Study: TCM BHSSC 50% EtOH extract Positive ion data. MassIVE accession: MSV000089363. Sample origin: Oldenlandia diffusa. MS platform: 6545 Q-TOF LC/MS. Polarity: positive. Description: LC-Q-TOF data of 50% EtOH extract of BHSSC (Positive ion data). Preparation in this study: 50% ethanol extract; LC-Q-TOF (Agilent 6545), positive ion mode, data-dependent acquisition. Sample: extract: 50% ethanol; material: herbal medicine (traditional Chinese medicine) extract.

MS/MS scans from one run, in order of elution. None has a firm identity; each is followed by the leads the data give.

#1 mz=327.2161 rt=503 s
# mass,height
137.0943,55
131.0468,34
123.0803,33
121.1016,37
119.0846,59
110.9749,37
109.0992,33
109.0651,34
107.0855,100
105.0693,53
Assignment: Main product ions: 137.0943 C9H13O+, 119.0846 C9H11+, 107.0855 C8H11+. Best ion formula, uncertain: C18H31O5+. Estimated probability 0.58.

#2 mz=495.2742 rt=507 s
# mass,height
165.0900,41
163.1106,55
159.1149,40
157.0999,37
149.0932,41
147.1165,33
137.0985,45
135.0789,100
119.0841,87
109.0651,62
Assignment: Assigned ions: 165.0900 C10H13O2+, 163.1106 C11H15O+, 159.1149 C12H15+, 135.0789 C9H11O+, 119.0841 C9H11+, 109.0651 C7H9O+. Best ion formula, uncertain: C30H39O6+. Estimated probability 0.57.

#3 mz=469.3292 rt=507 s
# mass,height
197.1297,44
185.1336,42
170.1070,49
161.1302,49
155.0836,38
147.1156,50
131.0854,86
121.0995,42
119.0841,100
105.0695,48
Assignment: Best ion formula, uncertain: C30H45O4+. Estimated probability 0.80.

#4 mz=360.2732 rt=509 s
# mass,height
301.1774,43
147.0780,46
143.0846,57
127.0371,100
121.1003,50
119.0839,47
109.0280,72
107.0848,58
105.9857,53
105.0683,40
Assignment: Formula: undetermined. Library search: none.

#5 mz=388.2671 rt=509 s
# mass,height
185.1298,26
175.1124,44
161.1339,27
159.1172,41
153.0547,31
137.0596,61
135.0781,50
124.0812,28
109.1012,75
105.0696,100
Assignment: Fragments with one fitting formula: 159.1172 C12H15+, 109.1012 C8H13+, 105.0696 C8H9+. Formula: undetermined. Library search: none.

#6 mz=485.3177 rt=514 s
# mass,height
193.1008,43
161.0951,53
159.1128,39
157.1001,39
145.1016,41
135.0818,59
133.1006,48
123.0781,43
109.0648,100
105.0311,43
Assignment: Fragments with one fitting formula: 145.1016 C11H13+. Formula: undetermined. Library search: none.

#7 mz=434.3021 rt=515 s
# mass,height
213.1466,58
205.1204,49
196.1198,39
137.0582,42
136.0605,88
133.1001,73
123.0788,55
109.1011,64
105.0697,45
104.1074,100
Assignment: Fragments with one fitting formula: 109.1011 C8H13+, 105.0697 C8H9+, 104.1074 C5H14NO+. Possible markers: 104.1074 (choline). Formula: undetermined. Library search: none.

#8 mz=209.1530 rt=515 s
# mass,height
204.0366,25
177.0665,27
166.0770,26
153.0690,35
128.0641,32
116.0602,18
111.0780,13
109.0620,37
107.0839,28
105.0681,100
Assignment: Fragment formulas: 107.0839 C8H11+, 105.0681 C8H9+. Likely formula C13H20O2 ([M+H]+, ion C13H21O2+). Much of the strong signal is not assigned to this ion.

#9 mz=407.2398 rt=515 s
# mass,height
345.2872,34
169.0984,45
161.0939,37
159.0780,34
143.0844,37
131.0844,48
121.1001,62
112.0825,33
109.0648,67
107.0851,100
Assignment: Fragments with one fitting formula: 107.0851 C8H11+. Candidate ion formulas, none certain: C21H36NaO6+, score 0.11. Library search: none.

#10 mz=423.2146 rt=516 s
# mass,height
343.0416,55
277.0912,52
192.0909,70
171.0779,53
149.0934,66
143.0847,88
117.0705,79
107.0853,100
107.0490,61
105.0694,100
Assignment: Fragments with one fitting formula: 117.0705 C9H9+, 107.0853 C8H11+, 105.0694 C8H9+. Formula: undetermined. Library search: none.

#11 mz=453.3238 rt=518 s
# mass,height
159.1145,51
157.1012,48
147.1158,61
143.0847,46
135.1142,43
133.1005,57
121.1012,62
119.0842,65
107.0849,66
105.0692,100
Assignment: Fragments with one fitting formula: 157.1012 C12H13+. Formula: undetermined. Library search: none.

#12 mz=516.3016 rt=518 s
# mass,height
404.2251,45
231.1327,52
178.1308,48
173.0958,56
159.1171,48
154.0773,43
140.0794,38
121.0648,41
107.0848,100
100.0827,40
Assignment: Fragments with one fitting formula: 159.1171 C12H15+. Formula: undetermined. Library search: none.

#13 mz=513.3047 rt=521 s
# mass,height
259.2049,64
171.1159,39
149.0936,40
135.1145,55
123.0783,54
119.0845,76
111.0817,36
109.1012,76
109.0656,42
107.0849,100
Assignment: Best ion formula, uncertain: C27H45O9+. A better scan would help confirm this. Estimated probability 0.78.

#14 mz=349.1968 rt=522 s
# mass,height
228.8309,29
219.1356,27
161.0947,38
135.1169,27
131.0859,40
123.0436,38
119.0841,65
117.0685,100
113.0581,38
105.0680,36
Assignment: Fragments with one fitting formula: 135.1169 C10H15+, 131.0859 C10H11+. Candidate ion formulas, none certain: C15H29N2O7+, score 0.17. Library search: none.

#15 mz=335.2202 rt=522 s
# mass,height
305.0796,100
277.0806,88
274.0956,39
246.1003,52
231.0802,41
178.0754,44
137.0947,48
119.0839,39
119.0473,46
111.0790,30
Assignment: Best ion formula, uncertain: C20H31O4+. A better scan would help confirm this. Much of the strong signal is not assigned to this ion.

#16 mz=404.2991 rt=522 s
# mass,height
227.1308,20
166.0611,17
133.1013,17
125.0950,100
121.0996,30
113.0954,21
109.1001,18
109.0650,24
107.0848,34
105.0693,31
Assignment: Fragments with one fitting formula: 105.0693 C8H9+. Formula: undetermined. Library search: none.

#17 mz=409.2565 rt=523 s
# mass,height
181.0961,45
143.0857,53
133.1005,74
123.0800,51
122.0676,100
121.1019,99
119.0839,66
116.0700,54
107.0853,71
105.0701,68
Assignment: Fragments with one fitting formula: 143.0857 C11H11+, 116.0700 C5H10NO2+, 107.0853 C8H11+, 105.0701 C8H9+. Formula: undetermined. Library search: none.

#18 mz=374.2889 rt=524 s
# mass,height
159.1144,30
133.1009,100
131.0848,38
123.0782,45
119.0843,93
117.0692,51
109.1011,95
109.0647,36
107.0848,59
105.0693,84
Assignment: Main product ions: 119.0843 C9H11+, 109.1011 C8H13+, 105.0693 C8H9+. Best ion formula, uncertain: C20H40NO5+. Estimated probability 0.66.

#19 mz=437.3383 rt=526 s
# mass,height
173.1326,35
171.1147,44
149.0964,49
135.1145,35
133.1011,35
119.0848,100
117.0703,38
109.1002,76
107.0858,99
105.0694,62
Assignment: Fragments with one fitting formula: 173.1326 C13H17+, 149.0964 C10H13O+, 117.0703 C9H9+, 107.0858 C8H11+, 105.0694 C8H9+. Formula: undetermined. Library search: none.

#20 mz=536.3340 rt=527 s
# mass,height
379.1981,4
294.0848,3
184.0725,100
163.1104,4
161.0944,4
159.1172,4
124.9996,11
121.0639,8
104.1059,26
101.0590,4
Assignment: Main product ions: 184.0725 C5H15NO4P+, 124.9996 C2H6O4P+, 104.1059 C5H14NO+. A weak lead: PC 18:1, C26H50NO8P, [M+H]+. Estimated probability 0.59.

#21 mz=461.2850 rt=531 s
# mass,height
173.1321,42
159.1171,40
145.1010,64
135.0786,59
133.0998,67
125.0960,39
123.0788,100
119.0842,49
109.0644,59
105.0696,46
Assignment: Fragments with one fitting formula: 173.1321 C13H17+, 159.1171 C12H15+, 145.1010 C11H13+, 105.0696 C8H9+. Formula: undetermined. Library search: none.

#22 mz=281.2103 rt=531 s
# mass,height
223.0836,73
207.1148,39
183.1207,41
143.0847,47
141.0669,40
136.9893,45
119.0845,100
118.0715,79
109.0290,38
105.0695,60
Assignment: Fragments: 119.0845 C9H11+, 105.0695 C8H9+. Best ion formula, uncertain: C17H29O3+. Much of the strong signal is not assigned to this ion.

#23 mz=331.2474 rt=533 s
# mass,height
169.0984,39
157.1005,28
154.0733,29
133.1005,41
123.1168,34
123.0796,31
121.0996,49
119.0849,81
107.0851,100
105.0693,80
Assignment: Fragments with one fitting formula: 157.1005 C12H13+, 123.1168 C9H15+, 119.0849 C9H11+, 107.0851 C8H11+, 105.0693 C8H9+. Candidate ion formulas, none certain: C18H35O5+, score 0.42. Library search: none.

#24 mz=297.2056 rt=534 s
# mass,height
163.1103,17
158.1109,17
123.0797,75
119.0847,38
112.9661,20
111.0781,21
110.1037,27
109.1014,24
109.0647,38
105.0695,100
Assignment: Peaks explained: 123.0797 C8H11O+, 109.0647 C7H9O+, 105.0695 C8H9+. Best ion formula, uncertain: C17H29O4+. Estimated probability 0.59.

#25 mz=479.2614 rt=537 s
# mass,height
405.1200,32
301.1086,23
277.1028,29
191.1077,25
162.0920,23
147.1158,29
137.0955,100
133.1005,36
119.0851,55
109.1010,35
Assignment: Fragments with one fitting formula: 119.0851 C9H11+, 109.1010 C8H13+. Formula: undetermined. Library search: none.

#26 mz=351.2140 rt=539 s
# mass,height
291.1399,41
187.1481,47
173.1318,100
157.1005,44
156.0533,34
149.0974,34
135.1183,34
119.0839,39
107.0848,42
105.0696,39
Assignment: Peaks explained: 187.1481 C14H19+, 173.1318 C13H17+, 157.1005 C12H13+. Best ion formula, uncertain: C20H31O5+. Estimated probability 0.80.

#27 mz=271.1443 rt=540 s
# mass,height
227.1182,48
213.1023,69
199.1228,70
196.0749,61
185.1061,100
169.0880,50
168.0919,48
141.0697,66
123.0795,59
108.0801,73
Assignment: Candidate ion formulas, none certain: C16H19N2O2+, score 0.71. Top candidate: [M+H]+ of C16H18N2O2. If C16H19N2O2+: main product ions: 185.1061 C12H13N2+, 108.0801 C7H10N+. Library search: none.

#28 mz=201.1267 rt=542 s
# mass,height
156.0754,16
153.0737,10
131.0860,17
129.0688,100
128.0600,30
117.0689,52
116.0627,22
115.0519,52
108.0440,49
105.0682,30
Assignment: Fragment formulas: 129.0688 C10H9+, 117.0689 C9H9+, 105.0682 C8H9+. Best ion formula, uncertain: C14H17O+. Estimated probability 0.89.

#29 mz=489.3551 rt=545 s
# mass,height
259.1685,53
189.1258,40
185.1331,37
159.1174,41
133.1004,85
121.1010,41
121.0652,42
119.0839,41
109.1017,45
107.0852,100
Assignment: Assigned ions: 259.1685 C17H23O2+, 159.1174 C12H15+, 121.0652 C8H9O+, 119.0839 C9H11+, 109.1017 C8H13+, 107.0852 C8H11+. Best ion formula, uncertain: C30H49O5+. Estimated probability 0.79.

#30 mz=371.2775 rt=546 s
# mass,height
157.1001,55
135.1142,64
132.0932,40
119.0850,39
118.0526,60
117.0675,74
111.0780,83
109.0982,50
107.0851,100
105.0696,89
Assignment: Fragments with one fitting formula: 119.0850 C9H11+, 107.0851 C8H11+, 105.0696 C8H9+. Formula: undetermined. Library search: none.

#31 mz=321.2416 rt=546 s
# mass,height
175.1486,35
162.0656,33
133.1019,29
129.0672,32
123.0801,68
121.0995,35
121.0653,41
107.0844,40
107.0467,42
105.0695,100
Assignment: Assigned ions: 175.1486 C13H19+, 123.0801 C8H11O+, 121.0653 C8H9O+, 107.0844 C8H11+, 105.0695 C8H9+. Likely formula C20H32O3 ([M+H]+, ion C20H33O3+). Estimated probability 0.83.

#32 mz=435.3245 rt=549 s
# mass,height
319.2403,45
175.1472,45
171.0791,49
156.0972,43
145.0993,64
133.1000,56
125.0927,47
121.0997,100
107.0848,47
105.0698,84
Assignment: Best ion formula, uncertain: C30H43O2+. This ion alone may not settle the call. Estimated probability 0.84.

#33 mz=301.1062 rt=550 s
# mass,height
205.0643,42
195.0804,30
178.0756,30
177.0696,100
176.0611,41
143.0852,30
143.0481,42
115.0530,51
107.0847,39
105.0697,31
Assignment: Fragments: 205.0643 C15H9O+, 177.0696 C14H9+, 143.0481 C10H7O+, 115.0530 C9H7+. Best ion formula, uncertain: C17H17O5+. Estimated probability 0.71.

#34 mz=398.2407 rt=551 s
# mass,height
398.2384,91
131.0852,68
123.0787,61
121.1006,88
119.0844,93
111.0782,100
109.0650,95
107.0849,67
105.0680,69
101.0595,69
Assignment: Likely formula C21H33N3O3 ([M+Na]+, ion C21H33N3NaO3+). This ion alone may not settle the call. Estimated probability 0.73.
